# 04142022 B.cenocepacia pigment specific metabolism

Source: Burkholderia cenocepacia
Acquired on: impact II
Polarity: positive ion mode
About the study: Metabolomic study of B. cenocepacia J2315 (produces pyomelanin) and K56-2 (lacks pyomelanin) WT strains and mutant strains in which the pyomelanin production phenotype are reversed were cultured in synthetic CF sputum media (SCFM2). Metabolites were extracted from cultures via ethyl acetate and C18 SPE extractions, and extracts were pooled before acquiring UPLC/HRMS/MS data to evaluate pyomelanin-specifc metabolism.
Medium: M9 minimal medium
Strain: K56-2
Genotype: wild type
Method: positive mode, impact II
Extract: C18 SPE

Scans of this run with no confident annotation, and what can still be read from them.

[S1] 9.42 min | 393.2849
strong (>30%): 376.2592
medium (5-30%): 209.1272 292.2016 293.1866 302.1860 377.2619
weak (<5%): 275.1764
Tentatively CC(C)(C)C(=O)Nc1cc(NC(=O)C(C)(C)C)cc(NC(=O)C(C)(C)C)c1 (C21H33N3O3, [M+NH4]+). Class: Benzene and substituted derivatives. Confidence 0.67.
Candidates for C21H33N3O3 [M+NH4]+, with the chance of each: 67% CC(C)(C)C(=O)Nc1cc(NC(=O)C(C)(C)C)cc(NC(=O)C(C)(C)C)c1; 5% N-[3,5-bis(2-methylbutanoylamino)phenyl]-2-methylbutanamide, CCC(C)C(=O)Nc1cc(NC(=O)C(C)CC)cc(NC(=O)C(C)CC)c1; 28% other
Assigned peaks: 376.2592 = C21H34N3O3+ (loss of NH3); 302.1860 = C19H26O3+•; 293.1866 = C16H25N2O3+; 292.2016 = C16H26N3O2+; 275.1764 = C16H23N2O2+; 209.1272 = C11H17N2O2+

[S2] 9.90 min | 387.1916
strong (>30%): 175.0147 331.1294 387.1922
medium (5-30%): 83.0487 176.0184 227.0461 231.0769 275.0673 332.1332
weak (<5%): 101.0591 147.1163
Tentative composition C21H27N2O5+. Confidence 0.75.
Assigned peaks: 387.1922 = C21H27N2O5+ (precursor); 331.1294 = C17H19N2O5+ (loss of C4H8); 275.0673 = C13H11N2O5+; 231.0769 = C12H11N2O3+; 227.0461 = C12H7N2O3+; 147.1163 = C11H15+; 101.0591 = C5H9O2+; 83.0487 = C5H7O+

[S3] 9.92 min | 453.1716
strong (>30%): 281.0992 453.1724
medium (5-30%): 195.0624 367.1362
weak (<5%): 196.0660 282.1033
Tentatively CC1CC(=O)OC(C)CC(=O)OC(C)CC(=O)OC(C)CC(=O)OC(C)CC(=O)O1 (C20H30O10, [M+Na]+). Class: Carboxylic acids and derivatives. Confidence 0.51.
Candidates for C20H30O10 [M+Na]+, with the chance of each: 51% CC1CC(=O)OC(C)CC(=O)OC(C)CC(=O)OC(C)CC(=O)OC(C)CC(=O)O1; 4% CCC1OC(=O)C(CC)OC(=O)C(CC)OC(=O)C(CC)OC(=O)C(CC)OC1=O; 45% other
Assigned peaks: 453.1724 = C20H30NaO10+ (precursor); 367.1362 = C16H24NaO8+ (loss of C4H6O2); 281.0992 = C12H18NaO6+; 195.0624 = C8H12NaO4+

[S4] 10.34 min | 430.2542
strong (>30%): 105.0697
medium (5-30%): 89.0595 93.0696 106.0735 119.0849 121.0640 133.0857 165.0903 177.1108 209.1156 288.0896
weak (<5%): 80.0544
Formula candidates: C20H36N3O7+ (88% of fragment height). By mass alone: 119.0849 C9H11+, 105.0697 C8H9+, 93.0696 C7H9+, 89.0595 C4H9O2+.

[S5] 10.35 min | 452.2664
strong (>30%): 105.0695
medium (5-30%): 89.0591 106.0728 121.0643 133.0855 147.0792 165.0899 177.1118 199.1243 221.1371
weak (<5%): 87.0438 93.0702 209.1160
By mass alone: 105.0695 C8H9+, 89.0591 C4H9O2+. Often a marker: 89.0591 (polyethylene glycol unit); isomers are possible.

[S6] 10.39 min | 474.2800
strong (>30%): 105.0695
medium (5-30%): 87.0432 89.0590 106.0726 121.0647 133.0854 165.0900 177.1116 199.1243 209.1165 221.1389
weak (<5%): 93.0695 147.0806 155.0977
Formula candidates: C22H40N3O8+ (87% of fragment height). By mass alone: 105.0695 C8H9+, 89.0590 C4H9O2+, 87.0432 C4H7O2+. Often a marker: 89.0590 (polyethylene glycol unit); isomers are possible.

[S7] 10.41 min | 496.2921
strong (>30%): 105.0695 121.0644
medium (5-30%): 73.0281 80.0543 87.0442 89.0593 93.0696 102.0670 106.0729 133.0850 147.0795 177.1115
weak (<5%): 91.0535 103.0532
By mass alone: 105.0695 C8H9+, 93.0696 C7H9+, 89.0593 C4H9O2+, 87.0442 C4H7O2+, 73.0281 C3H5O2+. Often a marker: 89.0593 (polyethylene glycol unit); isomers are possible.

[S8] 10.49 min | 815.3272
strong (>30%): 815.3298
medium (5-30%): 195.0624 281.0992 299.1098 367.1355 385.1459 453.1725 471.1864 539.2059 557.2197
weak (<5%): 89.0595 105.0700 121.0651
[M+Na]+ of C36H56O19, probably CC(O)CC(=O)OC(C)CC(=O)OC(C)CC(=O)OC(C)CC(=O)OC(C)CC(=O)OC(C)CC(=O)OC(C)CC(=O)OC(C)CC(=O)OC(C)CC(=O)O. Class: Carboxylic acids and derivatives. Confidence 0.78.
Candidates for C36H56O19 [M+Na]+, with the chance of each: 78% CC(O)CC(=O)OC(C)CC(=O)OC(C)CC(=O)OC(C)CC(=O)OC(C)CC(=O)OC(C)CC(=O)OC(C)CC(=O)OC(C)CC(=O)OC(C)CC(=O)O; 22% other
Assigned peaks: 815.3298 = C36H56NaO19+ (precursor); 453.1725 = C20H30NaO10+; 367.1355 = C16H24NaO8+; 299.1098 = C12H20NaO7+; 281.0992 = C12H18NaO6+; 195.0624 = C8H12NaO4+; 121.0651 = C8H9O+; 105.0700 = C8H9+; 89.0595 = C4H9O2+

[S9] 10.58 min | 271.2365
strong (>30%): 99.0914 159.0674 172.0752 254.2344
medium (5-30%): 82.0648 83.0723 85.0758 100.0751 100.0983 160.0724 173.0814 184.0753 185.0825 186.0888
Tentative composition C15H31N2O2+. A better scan would help confirm this.

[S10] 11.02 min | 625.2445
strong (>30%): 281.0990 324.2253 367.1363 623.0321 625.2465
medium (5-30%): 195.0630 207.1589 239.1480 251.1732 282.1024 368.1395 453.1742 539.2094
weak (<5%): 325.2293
Tentatively CC1CC(=O)OC(C)CC(=O)OC(C)CC(=O)OC(C)CC(=O)OC(C)CC(=O)OC(C)CC(=O)OC(C)CC(=O)O1 (C28H42O14, [M+Na]+). Confidence 0.64.
Candidates for C28H42O14 [M+Na]+, with the chance of each: 64% CC1CC(=O)OC(C)CC(=O)OC(C)CC(=O)OC(C)CC(=O)OC(C)CC(=O)OC(C)CC(=O)OC(C)CC(=O)O1; 10% CCC1OC(=O)C(CC)OC(=O)C(CC)OC(=O)C(CC)OC(=O)C(CC)OC(=O)C(CC)OC(=O)C(CC)OC1=O; 26% other
Assigned peaks: 625.2465 = C28H42NaO14+ (precursor); 367.1363 = C16H24NaO8+; 281.0990 = C12H18NaO6+; 239.1480 = C10H23O6+; 207.1589 = C10H23O4+; 195.0630 = C8H12NaO4+

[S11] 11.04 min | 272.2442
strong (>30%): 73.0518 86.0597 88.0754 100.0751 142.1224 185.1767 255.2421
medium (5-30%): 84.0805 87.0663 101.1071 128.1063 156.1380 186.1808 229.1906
Formula candidates: C13H30N5O+ (89% of fragment height). By mass alone: 101.1071 C5H13N2+.

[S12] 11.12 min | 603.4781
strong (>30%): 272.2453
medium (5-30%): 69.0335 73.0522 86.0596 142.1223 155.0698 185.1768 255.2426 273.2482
Tentative composition C30H63N6O6+. Confidence 0.82.
Candidates for C15H31N3O3 [2M+H]+, with the chance of each: 21% CCCCCCCCCC(=O)NCC(C(C)C)[N+]([O-])=NO (in silico); 79% other
Assigned peaks: 272.2453 = C13H30N5O+; 255.2426 = C15H31N2O+; 185.1768 = C9H21N4+; 155.0698 = C8H11O3+; 142.1223 = C8H16NO+; 86.0596 = C4H8NO+; 69.0335 = C4H5O+

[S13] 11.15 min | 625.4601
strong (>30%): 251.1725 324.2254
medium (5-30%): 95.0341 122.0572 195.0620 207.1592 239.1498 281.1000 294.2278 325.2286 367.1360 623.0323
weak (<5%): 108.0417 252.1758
Tentative composition C30H62N6NaO6+. Confidence 0.80.
Assigned peaks: 122.0572 = C5H9NNaO+; 108.0417 = C4H7NNaO+; 95.0341 = C2H7O4+

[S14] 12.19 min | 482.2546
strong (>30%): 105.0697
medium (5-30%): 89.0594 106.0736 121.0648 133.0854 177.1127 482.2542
By mass alone: 105.0697 C8H9+, 89.0594 C4H9O2+.

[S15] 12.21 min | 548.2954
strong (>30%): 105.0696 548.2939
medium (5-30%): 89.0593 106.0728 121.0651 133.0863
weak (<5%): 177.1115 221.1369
By mass alone: 133.0863 C6H13O3+, 121.0651 C8H9O+, 105.0696 C8H9+, 89.0593 C4H9O2+.
